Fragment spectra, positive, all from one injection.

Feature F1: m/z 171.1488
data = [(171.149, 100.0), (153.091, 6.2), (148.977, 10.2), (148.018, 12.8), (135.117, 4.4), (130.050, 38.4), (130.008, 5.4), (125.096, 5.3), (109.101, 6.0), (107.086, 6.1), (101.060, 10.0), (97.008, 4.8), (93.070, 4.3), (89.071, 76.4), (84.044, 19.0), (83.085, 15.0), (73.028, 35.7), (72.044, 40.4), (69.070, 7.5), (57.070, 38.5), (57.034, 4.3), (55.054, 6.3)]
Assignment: C9H19N2O+; most likely C9H18N2O as [M+H]+. No structure assigned. Confidence 0.89. RT = 5.1 min.
Chance of each structure for C9H18N2O [M+H]+: 14% 3-Cyclohexyl-1,1-dimethylurea, CN(C)C(=O)NC1CCCCC1; 86% none of these
Peak formulas, by exact mass: 55.054 = C4H7+ loss of C5H12N2O; 57.034 = C3H5O+ loss of C6H14N2; 57.070 = C4H9+ loss of C5H10N2O; 69.070 = C5H9+ loss of C4H10N2O; 72.044 = C3H6NO+ loss of C6H13N; 83.085 = C6H11+ loss of C3H8N2O; 84.044 = C4H6NO+ loss of C5H13N; 89.071 = C3H9N2O+ loss of C6H10; 93.070 = C7H9+ loss of C2H10N2O; 107.086 = C8H11+ loss of CH8N2O; 109.101 = C8H13+ loss of CH6N2O; 125.096 = C8H13O+ loss of CH6N2; 171.149 = C9H19N2O+ precursor

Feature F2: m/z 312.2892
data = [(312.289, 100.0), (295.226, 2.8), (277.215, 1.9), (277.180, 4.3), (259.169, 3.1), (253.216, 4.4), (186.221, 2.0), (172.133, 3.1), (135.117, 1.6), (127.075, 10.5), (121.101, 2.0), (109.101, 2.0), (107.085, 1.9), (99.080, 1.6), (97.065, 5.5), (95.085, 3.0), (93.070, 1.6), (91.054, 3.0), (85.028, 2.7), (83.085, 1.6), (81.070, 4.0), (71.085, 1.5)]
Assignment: C19H38NO2+; most likely C19H38NO2 as [M]+. No structure assigned. Confidence 0.80. RT = 5.0 min.
Peak formulas, by exact mass: 71.085 = C5H11+; 81.070 = C6H9+; 83.085 = C6H11+; 85.028 = C4H5O2+; 91.054 = C7H7+; 93.070 = C7H9+; 95.085 = C7H11+; 97.065 = C6H9O+; 99.080 = C6H11O+; 107.085 = C8H11+; 109.101 = C8H13+; 121.101 = C9H13+ loss of C10H25NO2; 127.075 = C7H11O2+ loss of C12H27N; 135.117 = C10H15+ loss of C9H23NO2; 172.133 = C9H18NO2+ loss of C10H20; 186.221 = C12H28N+ loss of C7H10O2; 253.216 = C16H29O2+ loss of C3H9N; 312.289 = C19H38NO2+ precursor

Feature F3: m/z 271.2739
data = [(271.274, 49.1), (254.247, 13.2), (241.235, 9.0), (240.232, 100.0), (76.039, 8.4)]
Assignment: Tentatively N-[3-(methylamino)propyl]dodecanamide, CCCCCCCCCCCC(=O)NCCCNC or a related isomer (C16H34N2O, [M+H]+). Confidence 0.65. RT = 5.2 min.
Chance of each structure for C16H34N2O [M+H]+: 65% N-[3-(methylamino)propyl]dodecanamide, CCCCCCCCCCCC(=O)NCCCNC; 35% none of these
Peak formulas, by exact mass: 240.232 = C15H30NO+ loss of CH5N; 254.247 = C16H32NO+ loss of NH3; 271.274 = C16H35N2O+ precursor

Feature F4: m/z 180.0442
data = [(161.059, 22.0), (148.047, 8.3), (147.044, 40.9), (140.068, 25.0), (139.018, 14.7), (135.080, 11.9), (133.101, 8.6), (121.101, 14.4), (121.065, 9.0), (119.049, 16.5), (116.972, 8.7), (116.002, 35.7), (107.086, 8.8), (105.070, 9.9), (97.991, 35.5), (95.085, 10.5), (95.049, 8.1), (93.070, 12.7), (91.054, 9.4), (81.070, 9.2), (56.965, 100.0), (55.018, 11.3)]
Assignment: By mass alone: 105.070 C8H9+, 55.018 C3H3O+. RT = 5.1 min

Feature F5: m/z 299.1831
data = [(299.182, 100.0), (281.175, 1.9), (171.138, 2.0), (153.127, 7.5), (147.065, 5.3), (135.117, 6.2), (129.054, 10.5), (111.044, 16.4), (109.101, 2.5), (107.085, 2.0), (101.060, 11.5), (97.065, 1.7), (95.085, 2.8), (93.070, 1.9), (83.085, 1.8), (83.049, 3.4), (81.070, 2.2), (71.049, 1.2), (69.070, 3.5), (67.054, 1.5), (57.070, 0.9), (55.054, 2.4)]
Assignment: C14H28NaO5+; most likely C14H28O5 as [M+Na]+. No structure assigned. Another ion of the same compound would help confirm this. Confidence 0.75. RT = 5.1 min.
Peak formulas, by exact mass: 55.054 = C4H7+; 57.070 = C4H9+; 67.054 = C5H7+; 69.070 = C5H9+; 71.049 = C4H7O+; 81.070 = C6H9+; 83.049 = C5H7O+; 83.085 = C6H11+; 93.070 = C7H9+; 95.085 = C7H11+; 97.065 = C6H9O+; 101.060 = C5H9O2+ loss of C9H19NaO3; 107.085 = C8H11+ loss of C6H17NaO5; 109.101 = C8H13+ loss of C6H15NaO5; 111.044 = C6H7O2+ loss of C8H21NaO3; 129.054 = C6H9O3+ loss of C8H19NaO2; 135.117 = C10H15+ loss of C4H13NaO5; 147.065 = C6H11O4+ loss of C8H17NaO; 153.127 = C10H17O+ loss of C4H11NaO4; 171.138 = C10H19O2+ loss of C4H9NaO3; 299.182 = C14H28NaO5+ precursor

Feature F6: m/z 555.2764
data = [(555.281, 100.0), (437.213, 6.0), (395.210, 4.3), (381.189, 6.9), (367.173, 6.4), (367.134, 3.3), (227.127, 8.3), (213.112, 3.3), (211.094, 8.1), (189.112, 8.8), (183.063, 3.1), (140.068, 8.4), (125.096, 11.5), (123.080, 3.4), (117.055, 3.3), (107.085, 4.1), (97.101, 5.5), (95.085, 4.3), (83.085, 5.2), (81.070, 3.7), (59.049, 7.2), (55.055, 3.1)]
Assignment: By mass alone: 125.096 C8H13O+, 123.080 C8H11O+, 117.055 C5H9O3+, 107.085 C8H11+, 97.101 C7H13+, 95.085 C7H11+, 83.085 C6H11+, 81.070 C6H9+, 59.049 C3H7O+, 55.055 C4H7+. RT = 5.1 min

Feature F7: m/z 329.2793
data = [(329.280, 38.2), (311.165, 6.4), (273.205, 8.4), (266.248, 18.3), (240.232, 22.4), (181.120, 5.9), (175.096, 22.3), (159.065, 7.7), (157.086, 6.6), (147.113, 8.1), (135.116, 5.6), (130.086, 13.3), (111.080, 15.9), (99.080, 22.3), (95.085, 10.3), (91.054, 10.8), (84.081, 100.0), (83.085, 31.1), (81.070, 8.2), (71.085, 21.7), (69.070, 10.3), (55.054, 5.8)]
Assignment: C18H37N2O3+; most likely C18H36N2O3 as [M+H]+. No structure assigned. Likely class: Carboxylic acids and derivatives. Confidence 0.82. RT = 5.1 min.
Chance of each structure for C18H36N2O3 [M+H]+: 26% Lauroyl Lysine, CCCCCCCCCCCC(=O)NCCCCC(N)C(=O)O; 8% Lys-C12:0, CCCCCCCCCCCC(=O)NC(CCCCN)C(=O)O; 66% none of these
Peak formulas, by exact mass: 55.054 = C4H7+; 69.070 = C5H9+; 71.085 = C5H11+; 81.070 = C6H9+; 83.085 = C6H11+; 84.081 = C5H10N+; 91.054 = C7H7+; 95.085 = C7H11+; 99.080 = C6H11O+; 111.080 = C7H11O+; 130.086 = C6H12NO2+ loss of C12H25NO; 135.116 = C10H15+ loss of C8H22N2O3; 147.113 = C6H15N2O2+ loss of C12H22O; 157.086 = C8H13O3+ loss of C10H24N2; 240.232 = C15H30NO+ loss of C3H7NO2; 266.248 = C17H32NO+ loss of CH5NO2; 329.280 = C18H37N2O3+ precursor

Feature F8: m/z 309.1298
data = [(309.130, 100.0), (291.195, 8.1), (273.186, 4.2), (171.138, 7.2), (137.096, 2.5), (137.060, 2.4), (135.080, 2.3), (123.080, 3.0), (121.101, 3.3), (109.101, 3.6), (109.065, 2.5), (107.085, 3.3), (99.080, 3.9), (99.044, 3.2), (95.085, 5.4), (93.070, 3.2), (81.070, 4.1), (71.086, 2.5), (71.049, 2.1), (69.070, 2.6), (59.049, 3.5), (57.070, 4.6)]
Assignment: Ion formula probably C14H22NaO6+. Confidence 0.56. RT = 5.2 min.
Peak formulas, by exact mass: 57.070 = C4H9+; 59.049 = C3H7O+; 69.070 = C5H9+; 71.049 = C4H7O+; 71.086 = C5H11+; 81.070 = C6H9+; 93.070 = C7H9+; 95.085 = C7H11+; 99.044 = C5H7O2+; 99.080 = C6H11O+; 107.085 = C8H11+; 109.065 = C7H9O+; 109.101 = C8H13+; 121.101 = C9H13+ loss of C5H9NaO6; 123.080 = C8H11O+ loss of C6H11NaO5; 135.080 = C9H11O+ loss of C5H11NaO5; 137.060 = C8H9O2+ loss of C6H13NaO4; 137.096 = C9H13O+ loss of C5H9NaO5; 171.138 = C10H19O2+ loss of C4H3NaO4; 309.130 = C14H22NaO6+ precursor

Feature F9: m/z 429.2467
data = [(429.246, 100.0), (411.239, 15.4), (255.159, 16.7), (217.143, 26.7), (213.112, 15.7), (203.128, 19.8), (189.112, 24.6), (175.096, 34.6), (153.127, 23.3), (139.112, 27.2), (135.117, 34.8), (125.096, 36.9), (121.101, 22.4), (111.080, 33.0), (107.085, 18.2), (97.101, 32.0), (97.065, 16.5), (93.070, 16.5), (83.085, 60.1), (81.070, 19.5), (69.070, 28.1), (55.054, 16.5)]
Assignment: By mass alone: 153.127 C10H17O+, 139.112 C9H15O+, 135.117 C10H15+, 125.096 C8H13O+, 121.101 C9H13+, 111.080 C7H11O+, 107.085 C8H11+, 97.101 C7H13+, 97.065 C6H9O+, 93.070 C7H9+, 83.085 C6H11+, 81.070 C6H9+, 69.070 C5H9+, 55.054 C4H7+. RT = 5.1 min

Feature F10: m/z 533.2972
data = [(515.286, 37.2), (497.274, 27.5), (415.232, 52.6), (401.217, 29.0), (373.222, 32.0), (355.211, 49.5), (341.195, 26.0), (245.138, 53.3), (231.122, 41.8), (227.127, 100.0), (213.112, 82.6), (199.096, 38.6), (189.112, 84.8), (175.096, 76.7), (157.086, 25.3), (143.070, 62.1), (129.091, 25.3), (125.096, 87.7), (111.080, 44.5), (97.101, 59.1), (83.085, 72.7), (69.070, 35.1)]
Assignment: Neutral losses: H2O to 515.286. By mass alone: 157.086 C8H13O3+, 143.070 C7H11O3+, 129.091 C7H13O2+, 125.096 C8H13O+, 111.080 C7H11O+, 97.101 C7H13+, 83.085 C6H11+, 69.070 C5H9+. Formula candidates: C27H41N4O7+ (score 0.26, explains 100%). RT = 5.1 min

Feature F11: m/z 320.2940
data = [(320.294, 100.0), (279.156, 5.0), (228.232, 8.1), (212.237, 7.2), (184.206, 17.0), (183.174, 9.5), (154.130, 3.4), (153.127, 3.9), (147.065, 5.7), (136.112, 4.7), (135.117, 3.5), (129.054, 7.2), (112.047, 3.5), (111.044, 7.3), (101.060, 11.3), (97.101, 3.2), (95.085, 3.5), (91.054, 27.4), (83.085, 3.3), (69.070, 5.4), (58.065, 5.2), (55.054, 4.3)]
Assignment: Ion formula probably C21H38NO+. Confidence 0.80. RT = 5.1 min.
Chance of each structure for C21H38NO [M]+: 28% benzyl-(2-hydroxydodecyl)-dimethylazanium, CCCCCCCCCCC(O)C[N+](C)(C)Cc1ccccc1; 72% none of these
Peak formulas, by exact mass: 55.054 = C4H7+; 58.065 = C3H8N+; 69.070 = C5H9+; 83.085 = C6H11+; 91.054 = C7H7+; 95.085 = C7H11+; 97.101 = C7H13+; 135.117 = C10H15+ loss of C11H23NO; 136.112 = C9H14N+ loss of C12H24O; 153.127 = C10H17O+ loss of C11H21N; 183.174 = C12H23O+ loss of C9H15N; 184.206 = C12H26N+ loss of C9H12O; 212.237 = C14H30N+ loss of C7H8O; 228.232 = C14H30NO+ loss of C7H8; 320.294 = C21H38NO+ precursor

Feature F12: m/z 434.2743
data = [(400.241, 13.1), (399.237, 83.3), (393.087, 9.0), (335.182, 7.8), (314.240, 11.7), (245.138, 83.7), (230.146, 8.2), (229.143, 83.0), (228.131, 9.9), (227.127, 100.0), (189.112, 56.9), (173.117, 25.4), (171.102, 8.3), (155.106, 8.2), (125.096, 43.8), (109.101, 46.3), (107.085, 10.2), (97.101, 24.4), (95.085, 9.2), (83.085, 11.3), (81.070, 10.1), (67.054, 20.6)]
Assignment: C21H40NO8+; most likely C21H36O8 as [M+NH4]+. No structure assigned. Confidence 0.98. RT = 5.1 min.
Peak formulas, by exact mass: 67.054 = C5H7+; 81.070 = C6H9+; 83.085 = C6H11+; 95.085 = C7H11+; 97.101 = C7H13+; 107.085 = C8H11+; 109.101 = C8H13+; 125.096 = C8H13O+; 155.106 = C9H15O2+; 171.102 = C9H15O3+; 173.117 = C9H17O3+; 189.112 = C9H17O4+; 227.127 = C12H19O4+; 229.143 = C12H21O4+; 245.138 = C12H21O5+ loss of C9H19NO3; 399.237 = C21H35O7+ loss of H2O + NH3

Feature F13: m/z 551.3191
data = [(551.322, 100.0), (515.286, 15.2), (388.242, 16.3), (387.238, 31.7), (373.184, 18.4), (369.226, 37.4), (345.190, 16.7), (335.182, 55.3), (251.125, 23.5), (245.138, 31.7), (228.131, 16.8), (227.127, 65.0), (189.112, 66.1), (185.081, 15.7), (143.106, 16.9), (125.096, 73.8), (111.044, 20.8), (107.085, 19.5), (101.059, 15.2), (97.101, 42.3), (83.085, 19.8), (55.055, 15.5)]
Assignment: Ion formula probably C28H48NaO9+. A better scan would help confirm this. Confidence 0.74. RT = 5.1 min.
Peak formulas, by exact mass: 55.055 = C4H7+; 83.085 = C6H11+; 97.101 = C7H13+; 101.059 = C5H9O2+; 107.085 = C8H11+; 111.044 = C6H7O2+; 125.096 = C8H13O+; 143.106 = C8H15O2+; 185.081 = C9H13O4+; 189.112 = C9H17O4+; 227.127 = C12H19O4+; 245.138 = C12H21O5+; 251.125 = C12H20NaO4+; 335.182 = C17H28NaO5+; 345.190 = C17H29O7+; 369.226 = C20H33O6+ loss of C8H15NaO3; 387.238 = C20H35O7+ loss of C8H13NaO2; 551.322 = C28H48NaO9+ precursor

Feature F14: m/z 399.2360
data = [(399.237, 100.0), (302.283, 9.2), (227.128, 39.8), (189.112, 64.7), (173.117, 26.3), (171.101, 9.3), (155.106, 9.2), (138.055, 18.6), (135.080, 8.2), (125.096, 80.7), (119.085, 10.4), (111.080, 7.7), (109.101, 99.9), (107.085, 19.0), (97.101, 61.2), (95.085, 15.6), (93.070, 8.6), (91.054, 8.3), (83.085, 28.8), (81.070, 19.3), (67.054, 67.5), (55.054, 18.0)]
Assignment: C21H35O7+; most likely C21H34O7 as [M+H]+. No structure assigned. A better scan would help confirm this. Confidence 0.72. RT = 5.1 min.
Peak formulas, by exact mass: 55.054 = C4H7+; 67.054 = C5H7+; 81.070 = C6H9+; 83.085 = C6H11+; 91.054 = C7H7+; 93.070 = C7H9+; 95.085 = C7H11+; 97.101 = C7H13+; 107.085 = C8H11+; 109.101 = C8H13+; 111.080 = C7H11O+; 119.085 = C9H11+; 125.096 = C8H13O+; 135.080 = C9H11O+; 155.106 = C9H15O2+; 171.101 = C9H15O3+; 173.117 = C9H17O3+; 189.112 = C9H17O4+; 227.128 = C12H19O4+ loss of C9H16O3; 399.237 = C21H35O7+ precursor

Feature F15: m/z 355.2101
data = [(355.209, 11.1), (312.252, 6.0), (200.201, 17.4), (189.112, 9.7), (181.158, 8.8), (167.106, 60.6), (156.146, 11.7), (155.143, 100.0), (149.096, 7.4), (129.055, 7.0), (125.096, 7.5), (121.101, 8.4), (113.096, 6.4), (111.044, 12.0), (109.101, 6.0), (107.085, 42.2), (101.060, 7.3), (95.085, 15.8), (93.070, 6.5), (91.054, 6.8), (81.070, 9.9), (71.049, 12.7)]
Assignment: C19H31O6+; most likely C19H30O6 as [M+H]+. No structure assigned. A better scan would help confirm this. Confidence 0.79. RT = 5.2 min.
Peak formulas, by exact mass: 71.049 = C4H7O+; 81.070 = C6H9+; 91.054 = C7H7+; 93.070 = C7H9+; 95.085 = C7H11+; 101.060 = C5H9O2+; 107.085 = C8H11+; 109.101 = C8H13+; 111.044 = C6H7O2+; 113.096 = C7H13O+; 121.101 = C9H13+; 125.096 = C8H13O+; 129.055 = C6H9O3+; 149.096 = C10H13O+; 155.143 = C10H19O+; 167.106 = C10H15O2+ loss of C9H16O4; 181.158 = C12H21O+ loss of C7H10O5; 189.112 = C9H17O4+ loss of C10H14O2; 355.209 = C19H31O6+ precursor

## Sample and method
Source given for the study: built environment
Acquired on: Q Exactive
Material: metal surface swab
Setting: research building
Method: C18 positive ESI Q Exactive Plus
Extract: 50% ethanol
Surface location: stair_handrail
Project: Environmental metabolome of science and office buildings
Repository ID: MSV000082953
